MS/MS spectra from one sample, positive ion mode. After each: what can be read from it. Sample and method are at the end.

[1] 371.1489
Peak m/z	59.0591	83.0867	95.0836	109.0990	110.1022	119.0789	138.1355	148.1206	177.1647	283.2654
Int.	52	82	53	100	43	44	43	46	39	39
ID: Unknown. RT = 187 s

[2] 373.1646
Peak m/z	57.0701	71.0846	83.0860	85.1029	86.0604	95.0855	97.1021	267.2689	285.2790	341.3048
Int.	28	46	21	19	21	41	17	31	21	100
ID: Small ions: 95.0855 C7H11+, 86.0604 C4H8NO+, 83.0860 C6H11+, 71.0846 C5H11+, 57.0701 C4H9+. RT = 188 s

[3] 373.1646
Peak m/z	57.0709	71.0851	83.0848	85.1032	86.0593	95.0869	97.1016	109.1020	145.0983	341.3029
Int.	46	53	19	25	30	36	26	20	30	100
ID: Small ions: 97.1016 C7H13+, 86.0593 C4H8NO+, 83.0848 C6H11+, 71.0851 C5H11+. RT = 191 s

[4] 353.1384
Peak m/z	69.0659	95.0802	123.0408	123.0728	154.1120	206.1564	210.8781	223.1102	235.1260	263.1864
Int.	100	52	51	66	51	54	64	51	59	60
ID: Best ion formula, uncertain: C21H21O5+. Some main peaks are unassigned, so the spectrum may be mixed. RT = 192 s

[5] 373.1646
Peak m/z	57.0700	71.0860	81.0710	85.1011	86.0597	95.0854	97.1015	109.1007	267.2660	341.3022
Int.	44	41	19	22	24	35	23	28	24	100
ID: Small ions: 109.1007 C8H13+, 97.1015 C7H13+, 95.0854 C7H11+, 86.0597 C4H8NO+, 85.1011 C6H13+, 71.0860 C5H11+, 57.0700 C4H9+. RT = 195 s

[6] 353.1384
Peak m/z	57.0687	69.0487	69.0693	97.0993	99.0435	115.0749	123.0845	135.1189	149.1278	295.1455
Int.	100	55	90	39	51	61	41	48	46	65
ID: Small ions: 149.1278 C6H17N2O2+, 69.0693 C5H9+. RT = 196 s

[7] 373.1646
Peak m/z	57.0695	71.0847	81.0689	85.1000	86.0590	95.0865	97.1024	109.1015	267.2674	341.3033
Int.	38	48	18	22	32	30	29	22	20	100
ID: Small ions: 109.1015 C8H13+, 86.0590 C4H8NO+, 85.1000 C6H13+, 81.0689 C6H9+, 71.0847 C5H11+, 57.0695 C4H9+. RT = 198 s

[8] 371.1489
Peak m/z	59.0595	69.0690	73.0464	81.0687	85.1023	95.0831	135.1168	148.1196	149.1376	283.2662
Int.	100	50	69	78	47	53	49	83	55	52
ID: Small ions: 135.1168 C10H15+, 69.0690 C5H9+, 59.0595 C2H7N2+. RT = 201 s

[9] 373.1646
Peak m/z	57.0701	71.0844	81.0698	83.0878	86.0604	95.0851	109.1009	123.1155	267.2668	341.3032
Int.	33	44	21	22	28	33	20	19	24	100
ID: Small ions: 109.1009 C8H13+, 95.0851 C7H11+, 86.0604 C4H8NO+, 81.0698 C6H9+, 71.0844 C5H11+, 57.0701 C4H9+. RT = 202 s

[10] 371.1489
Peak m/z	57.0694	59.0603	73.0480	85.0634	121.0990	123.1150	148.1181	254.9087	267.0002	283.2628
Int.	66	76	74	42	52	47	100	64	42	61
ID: Small ions: 59.0603 C2H7N2+, 57.0694 C4H9+. RT = 204 s

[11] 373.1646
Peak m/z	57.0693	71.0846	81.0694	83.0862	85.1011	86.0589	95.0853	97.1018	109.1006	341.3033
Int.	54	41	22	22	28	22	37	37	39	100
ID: Small ions: 109.1006 C8H13+, 97.1018 C7H13+, 95.0853 C7H11+, 86.0589 C4H8NO+, 85.1011 C6H13+, 83.0862 C6H11+, 81.0694 C6H9+, 71.0846 C5H11+, 57.0693 C4H9+. RT = 205 s

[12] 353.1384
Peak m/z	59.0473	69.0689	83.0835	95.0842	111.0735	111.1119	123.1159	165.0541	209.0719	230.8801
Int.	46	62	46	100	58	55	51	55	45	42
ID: Small ions: 123.1159 C9H15+, 69.0689 C5H9+. RT = 206 s

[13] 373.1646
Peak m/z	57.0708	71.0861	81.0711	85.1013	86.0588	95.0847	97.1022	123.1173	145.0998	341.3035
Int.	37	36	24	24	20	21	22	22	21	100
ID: Best ion formula, uncertain: C19H26NaO6+. The call may need more than this one scan. RT = 209 s

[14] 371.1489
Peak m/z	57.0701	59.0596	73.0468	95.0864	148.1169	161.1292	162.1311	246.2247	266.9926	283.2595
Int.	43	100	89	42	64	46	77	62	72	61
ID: Small ions: 59.0596 C2H7N2+, 57.0701 C4H9+. RT = 211 s

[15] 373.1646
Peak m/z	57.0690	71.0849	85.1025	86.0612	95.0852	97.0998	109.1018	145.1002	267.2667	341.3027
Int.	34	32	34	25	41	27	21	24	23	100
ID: Small ions: 145.1002 C11H13+, 109.1018 C8H13+, 95.0852 C7H11+, 71.0849 C5H11+, 57.0690 C4H9+. RT = 212 s

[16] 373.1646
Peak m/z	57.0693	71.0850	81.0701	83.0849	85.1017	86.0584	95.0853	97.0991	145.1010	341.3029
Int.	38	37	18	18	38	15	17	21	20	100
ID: Small ions: 145.1010 C11H13+, 95.0853 C7H11+, 85.1017 C6H13+, 83.0849 C6H11+, 81.0701 C6H9+, 71.0850 C5H11+, 57.0693 C4H9+. RT = 216 s

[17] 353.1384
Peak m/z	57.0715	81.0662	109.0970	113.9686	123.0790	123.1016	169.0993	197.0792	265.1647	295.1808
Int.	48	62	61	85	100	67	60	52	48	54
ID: No confident match or formula. RT = 217 s

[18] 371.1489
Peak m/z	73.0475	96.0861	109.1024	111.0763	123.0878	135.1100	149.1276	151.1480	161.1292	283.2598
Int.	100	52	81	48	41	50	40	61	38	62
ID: Small ions: 151.1480 C11H19+, 149.1276 C6H17N2O2+. RT = 218 s

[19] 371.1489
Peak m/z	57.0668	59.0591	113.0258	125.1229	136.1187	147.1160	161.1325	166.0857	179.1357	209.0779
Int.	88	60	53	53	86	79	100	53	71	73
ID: Best ion formula, uncertain: C21H23O6+. Some main peaks are unassigned, so the spectrum may be mixed. RT = 222 s

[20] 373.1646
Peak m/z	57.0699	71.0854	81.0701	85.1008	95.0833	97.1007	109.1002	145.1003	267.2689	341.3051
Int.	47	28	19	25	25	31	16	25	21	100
assignment	C4H9+	C5H11+	C6H9+	C6H13+	-	C7H13+	C8H13+	C11H13+	-	-
ID: Best ion formula, uncertain: C19H26NaO6+. The call may need more than this one scan. (p = 0.51). RT = 223 s

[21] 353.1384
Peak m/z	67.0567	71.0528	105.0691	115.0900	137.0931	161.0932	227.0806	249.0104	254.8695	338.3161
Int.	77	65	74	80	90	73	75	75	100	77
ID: Best ion formula, uncertain: C21H21O5+. Some main peaks are unassigned, so the spectrum may be mixed. RT = 224 s

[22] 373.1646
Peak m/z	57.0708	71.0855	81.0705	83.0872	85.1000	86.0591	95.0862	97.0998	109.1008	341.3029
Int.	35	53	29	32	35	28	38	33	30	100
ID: Small ions: 109.1008 C8H13+, 95.0862 C7H11+, 86.0591 C4H8NO+, 85.1000 C6H13+, 81.0705 C6H9+, 71.0855 C5H11+. RT = 226 s

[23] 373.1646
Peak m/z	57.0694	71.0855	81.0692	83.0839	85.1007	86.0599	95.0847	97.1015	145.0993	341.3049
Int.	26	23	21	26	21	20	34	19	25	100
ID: Small ions: 97.1015 C7H13+, 95.0847 C7H11+, 86.0599 C4H8NO+, 85.1007 C6H13+, 81.0692 C6H9+, 71.0855 C5H11+, 57.0694 C4H9+. RT = 230 s

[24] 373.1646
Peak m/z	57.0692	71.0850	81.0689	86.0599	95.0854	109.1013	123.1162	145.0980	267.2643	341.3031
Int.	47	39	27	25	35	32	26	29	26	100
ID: Small ions: 123.1162 C9H15+, 109.1013 C8H13+, 95.0854 C7H11+, 86.0599 C4H8NO+, 81.0689 C6H9+, 71.0850 C5H11+, 57.0692 C4H9+. RT = 233 s

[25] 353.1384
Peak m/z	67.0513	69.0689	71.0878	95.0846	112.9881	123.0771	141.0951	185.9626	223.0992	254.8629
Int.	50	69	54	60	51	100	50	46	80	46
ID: Small ions: 95.0846 C7H11+, 69.0689 C5H9+. RT = 234 s

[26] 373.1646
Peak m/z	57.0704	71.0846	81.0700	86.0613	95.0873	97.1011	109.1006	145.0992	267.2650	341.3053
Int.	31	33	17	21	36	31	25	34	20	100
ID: Small ions: 109.1006 C8H13+, 97.1011 C7H13+, 81.0700 C6H9+, 71.0846 C5H11+, 57.0704 C4H9+. RT = 237 s

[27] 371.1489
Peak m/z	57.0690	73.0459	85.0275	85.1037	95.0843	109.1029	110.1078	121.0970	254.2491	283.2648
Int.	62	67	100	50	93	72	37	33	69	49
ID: Small ions: 85.0275 C4H5O2+, 57.0690 C4H9+. RT = 239 s

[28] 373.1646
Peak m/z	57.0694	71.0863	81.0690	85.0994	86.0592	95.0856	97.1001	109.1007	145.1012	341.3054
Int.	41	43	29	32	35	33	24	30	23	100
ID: Small ions: 145.1012 C11H13+, 109.1007 C8H13+, 97.1001 C7H13+, 95.0856 C7H11+, 86.0592 C4H8NO+, 81.0690 C6H9+, 71.0863 C5H11+, 57.0694 C4H9+. RT = 240 s

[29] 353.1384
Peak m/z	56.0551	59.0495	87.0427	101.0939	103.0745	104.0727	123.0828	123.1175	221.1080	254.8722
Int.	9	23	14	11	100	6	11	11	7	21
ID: Small ions: 123.1175 C9H15+, 59.0495 C3H7O+. RT = 241 s

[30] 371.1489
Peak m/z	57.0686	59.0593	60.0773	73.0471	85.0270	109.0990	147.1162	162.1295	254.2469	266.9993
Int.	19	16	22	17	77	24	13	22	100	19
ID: Small ions: 147.1162 C11H15+, 59.0593 C2H7N2+. RT = 243 s

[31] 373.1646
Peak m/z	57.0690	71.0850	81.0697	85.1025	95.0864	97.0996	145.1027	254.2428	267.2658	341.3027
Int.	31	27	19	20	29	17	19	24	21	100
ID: Small ions: 81.0697 C6H9+, 71.0850 C5H11+, 57.0690 C4H9+. RT = 244 s

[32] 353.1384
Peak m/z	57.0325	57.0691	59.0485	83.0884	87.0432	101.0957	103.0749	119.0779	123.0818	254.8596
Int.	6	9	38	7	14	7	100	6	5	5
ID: Small ions: 87.0432 C4H7O2+, 59.0485 C3H7O+, 57.0691 C4H9+, 57.0325 C3H5O+. RT = 245 s

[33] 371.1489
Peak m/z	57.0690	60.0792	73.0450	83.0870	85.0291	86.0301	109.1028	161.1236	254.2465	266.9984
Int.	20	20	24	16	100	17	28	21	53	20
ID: Small ions: 85.0291 C4H5O2+, 57.0690 C4H9+. Commonly read as 85.0291 (the acylcarnitine marker), though other structures fit. RT = 246 s

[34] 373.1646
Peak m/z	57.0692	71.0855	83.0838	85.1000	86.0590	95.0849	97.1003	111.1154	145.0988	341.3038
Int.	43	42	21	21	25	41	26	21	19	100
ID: Small ions: 97.1003 C7H13+, 95.0849 C7H11+, 86.0590 C4H8NO+, 85.1000 C6H13+, 71.0855 C5H11+, 57.0692 C4H9+. RT = 247 s

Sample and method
Organism or sample type: Homo sapiens
Acquired on: 6520 Quadrupole Time-of-Flight LC/MS
Preparation in this study: Curcumin incubated with human liver microsomes in vitro; analysed by LC-QTOF MS on an Agilent 6520.
Study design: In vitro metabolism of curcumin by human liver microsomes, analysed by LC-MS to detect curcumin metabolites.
Sample: treatment: curcumin; setting: in vitro incubation; material: human liver microsomes
Dataset: curcumin metabolite by human liver microsomes in vitro
